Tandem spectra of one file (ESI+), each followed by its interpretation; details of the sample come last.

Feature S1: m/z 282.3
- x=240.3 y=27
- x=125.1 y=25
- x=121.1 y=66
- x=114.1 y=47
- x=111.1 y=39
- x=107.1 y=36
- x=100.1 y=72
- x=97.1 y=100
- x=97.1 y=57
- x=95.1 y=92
Likely formula C18H35NO ([M+H]+, ion C18H36NO+). Confidence 0.70. It comes off at 1005 s.

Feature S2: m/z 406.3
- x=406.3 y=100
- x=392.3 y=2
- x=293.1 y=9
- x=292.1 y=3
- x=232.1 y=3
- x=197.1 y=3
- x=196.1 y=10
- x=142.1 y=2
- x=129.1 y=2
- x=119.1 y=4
Likely diAMS, CC(C)(c1ccccc1)c1ccc(Nc2ccc(C(C)(C)c3ccccc3)cc2)cc1 (C30H31N, [M+H]+). It comes off at 1007 s.

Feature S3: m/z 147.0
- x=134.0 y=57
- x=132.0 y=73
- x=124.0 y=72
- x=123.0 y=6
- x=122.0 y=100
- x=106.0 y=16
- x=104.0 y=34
Likely inorganic or metal-containing ion. Confidence 0.80. It comes off at 1010 s.

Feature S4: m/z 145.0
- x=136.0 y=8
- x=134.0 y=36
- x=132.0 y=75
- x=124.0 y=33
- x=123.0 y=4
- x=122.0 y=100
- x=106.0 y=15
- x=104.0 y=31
Likely inorganic or metal-containing ion. Confidence 0.80. It comes off at 1011 s.

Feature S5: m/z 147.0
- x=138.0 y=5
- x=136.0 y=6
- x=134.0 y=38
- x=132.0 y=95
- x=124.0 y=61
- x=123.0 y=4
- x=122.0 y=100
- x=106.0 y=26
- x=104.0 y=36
Likely inorganic or metal-containing ion. Confidence 0.80. It comes off at 1016 s.

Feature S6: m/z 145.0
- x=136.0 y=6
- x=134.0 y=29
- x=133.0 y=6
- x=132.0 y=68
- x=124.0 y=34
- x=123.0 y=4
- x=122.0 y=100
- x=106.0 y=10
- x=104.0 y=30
Likely inorganic or metal-containing ion. Confidence 0.80. It comes off at 1017 s.

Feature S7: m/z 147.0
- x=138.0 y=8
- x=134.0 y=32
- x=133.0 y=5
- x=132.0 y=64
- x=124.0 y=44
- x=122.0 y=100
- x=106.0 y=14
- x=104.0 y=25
Likely inorganic or metal-containing ion. Confidence 0.80. It comes off at 1022 s.

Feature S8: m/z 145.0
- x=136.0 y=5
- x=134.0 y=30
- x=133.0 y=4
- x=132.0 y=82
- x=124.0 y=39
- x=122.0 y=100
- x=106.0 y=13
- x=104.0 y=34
Likely inorganic or metal-containing ion. Confidence 0.80. It comes off at 1027 s.

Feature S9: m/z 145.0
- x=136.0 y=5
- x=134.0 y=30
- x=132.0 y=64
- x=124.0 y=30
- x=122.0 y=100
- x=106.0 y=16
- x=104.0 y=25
Likely inorganic or metal-containing ion. Confidence 0.80. It comes off at 1035 s.

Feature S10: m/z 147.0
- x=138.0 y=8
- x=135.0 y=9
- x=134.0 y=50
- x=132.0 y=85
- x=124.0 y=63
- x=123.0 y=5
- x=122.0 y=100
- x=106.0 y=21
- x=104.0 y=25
Likely inorganic or metal-containing ion. Confidence 0.80. It comes off at 1040 s.

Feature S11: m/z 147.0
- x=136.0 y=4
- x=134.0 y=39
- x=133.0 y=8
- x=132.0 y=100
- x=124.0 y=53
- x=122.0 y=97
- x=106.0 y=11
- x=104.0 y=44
Likely inorganic or metal-containing ion. Confidence 0.80. It comes off at 1043 s.

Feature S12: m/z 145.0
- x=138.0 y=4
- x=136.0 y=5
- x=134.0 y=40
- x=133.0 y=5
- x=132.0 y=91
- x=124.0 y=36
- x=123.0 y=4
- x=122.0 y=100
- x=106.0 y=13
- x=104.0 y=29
Likely inorganic or metal-containing ion. Confidence 0.80. It comes off at 1045 s.

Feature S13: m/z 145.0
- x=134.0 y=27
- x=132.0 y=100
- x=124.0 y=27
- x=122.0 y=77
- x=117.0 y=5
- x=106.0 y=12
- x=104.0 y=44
Likely inorganic or metal-containing ion. Confidence 0.80. It comes off at 1047 s.

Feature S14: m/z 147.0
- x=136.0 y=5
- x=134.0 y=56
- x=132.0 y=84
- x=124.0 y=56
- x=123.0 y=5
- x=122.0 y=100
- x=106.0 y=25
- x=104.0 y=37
Likely inorganic or metal-containing ion. Confidence 0.80. It comes off at 1056 s.

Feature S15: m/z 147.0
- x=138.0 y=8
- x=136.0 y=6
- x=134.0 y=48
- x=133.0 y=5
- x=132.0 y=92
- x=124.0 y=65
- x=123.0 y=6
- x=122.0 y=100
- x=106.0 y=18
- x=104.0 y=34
Likely inorganic or metal-containing ion. Confidence 0.80. It comes off at 1058 s.

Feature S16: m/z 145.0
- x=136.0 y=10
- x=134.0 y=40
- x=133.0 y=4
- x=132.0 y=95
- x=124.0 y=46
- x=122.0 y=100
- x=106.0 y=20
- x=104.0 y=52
Likely inorganic or metal-containing ion. Confidence 0.80. It comes off at 1060 s.

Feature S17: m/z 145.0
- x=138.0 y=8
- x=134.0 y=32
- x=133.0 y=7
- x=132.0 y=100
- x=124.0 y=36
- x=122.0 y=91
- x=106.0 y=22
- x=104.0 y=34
Likely inorganic or metal-containing ion. Confidence 0.80. It comes off at 1063 s.

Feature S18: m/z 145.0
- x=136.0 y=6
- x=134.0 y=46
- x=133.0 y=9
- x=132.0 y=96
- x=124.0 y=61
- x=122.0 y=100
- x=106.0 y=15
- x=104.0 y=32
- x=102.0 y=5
Likely inorganic or metal-containing ion. Confidence 0.80. It comes off at 1065 s.

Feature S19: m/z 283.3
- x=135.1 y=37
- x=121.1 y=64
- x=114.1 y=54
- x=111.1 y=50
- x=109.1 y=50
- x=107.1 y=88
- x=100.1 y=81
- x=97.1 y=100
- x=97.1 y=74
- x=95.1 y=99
Ion formula C18H36NO+; adduct and structure open. The selected precursor is its M+1 isotope peak. Confidence 0.91. It comes off at 1068 s.

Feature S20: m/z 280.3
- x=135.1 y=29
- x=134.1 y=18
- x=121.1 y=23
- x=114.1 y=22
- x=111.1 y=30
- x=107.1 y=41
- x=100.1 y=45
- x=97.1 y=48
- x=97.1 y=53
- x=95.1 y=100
Best ion formula, uncertain: C18H34NO+. Confidence 0.85. It comes off at 1070 s.

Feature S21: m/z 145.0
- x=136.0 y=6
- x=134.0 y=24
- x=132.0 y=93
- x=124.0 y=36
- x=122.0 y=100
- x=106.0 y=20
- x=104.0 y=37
Likely inorganic or metal-containing ion. Confidence 0.80. It comes off at 1072 s.

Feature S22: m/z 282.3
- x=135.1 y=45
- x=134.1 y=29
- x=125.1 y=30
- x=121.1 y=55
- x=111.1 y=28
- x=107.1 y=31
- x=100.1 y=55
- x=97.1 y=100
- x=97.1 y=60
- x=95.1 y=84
Likely formula C18H35NO ([M+H]+, ion C18H36NO+). Confidence 0.70. It comes off at 1073 s.

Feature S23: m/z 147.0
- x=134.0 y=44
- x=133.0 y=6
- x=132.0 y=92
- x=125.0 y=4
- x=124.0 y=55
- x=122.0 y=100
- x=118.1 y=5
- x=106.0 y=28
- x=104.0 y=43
Likely inorganic or metal-containing ion. Confidence 0.80. It comes off at 1083 s.

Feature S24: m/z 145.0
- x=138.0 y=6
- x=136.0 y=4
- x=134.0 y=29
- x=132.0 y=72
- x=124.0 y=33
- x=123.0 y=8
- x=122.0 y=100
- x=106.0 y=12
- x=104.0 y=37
Likely inorganic or metal-containing ion. Confidence 0.80. It comes off at 1089 s.

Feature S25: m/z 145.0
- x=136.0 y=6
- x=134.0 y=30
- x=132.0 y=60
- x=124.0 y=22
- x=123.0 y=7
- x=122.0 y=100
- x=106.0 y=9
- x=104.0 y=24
Likely inorganic or metal-containing ion. Confidence 0.80. It comes off at 1091 s.

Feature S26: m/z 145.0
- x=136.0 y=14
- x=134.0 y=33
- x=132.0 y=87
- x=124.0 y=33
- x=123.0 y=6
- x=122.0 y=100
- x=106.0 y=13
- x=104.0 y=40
Likely inorganic or metal-containing ion. Confidence 0.80. It comes off at 1093 s.

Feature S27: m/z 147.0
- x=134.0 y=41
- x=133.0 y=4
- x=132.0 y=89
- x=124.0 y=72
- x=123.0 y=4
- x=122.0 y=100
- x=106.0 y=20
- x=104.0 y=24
Likely inorganic or metal-containing ion. Confidence 0.80. It comes off at 1095 s.

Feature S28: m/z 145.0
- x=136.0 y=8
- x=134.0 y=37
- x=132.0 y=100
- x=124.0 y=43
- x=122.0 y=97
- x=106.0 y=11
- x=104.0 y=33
Likely inorganic or metal-containing ion. This scan alone may not settle the call. Confidence 0.64. It comes off at 1099 s.

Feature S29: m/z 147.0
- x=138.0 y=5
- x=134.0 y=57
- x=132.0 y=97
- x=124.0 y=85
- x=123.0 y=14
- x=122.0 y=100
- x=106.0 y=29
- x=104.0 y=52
Likely inorganic or metal-containing ion. Confidence 0.80. It comes off at 1100 s.

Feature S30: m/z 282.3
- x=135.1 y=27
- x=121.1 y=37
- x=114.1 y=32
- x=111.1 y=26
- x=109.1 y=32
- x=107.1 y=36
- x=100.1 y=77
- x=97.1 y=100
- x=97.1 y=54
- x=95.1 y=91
Likely formula C18H35NO ([M+H]+, ion C18H36NO+). Confidence 0.71. It comes off at 1109 s.

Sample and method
Instrument: compact
Study design: Wild type and laeA regulator mutant Penicillium solitum were grown on cheese curd agar and extracted with acetonitrile. The design compares the secondary metabolite profiles of the mutant with wild type, with an uninoculated agar control.
Run type: blank
Method: LC-MS/MS, Bruker compact
Project: 20200304 WT laeA P.solitum extracts
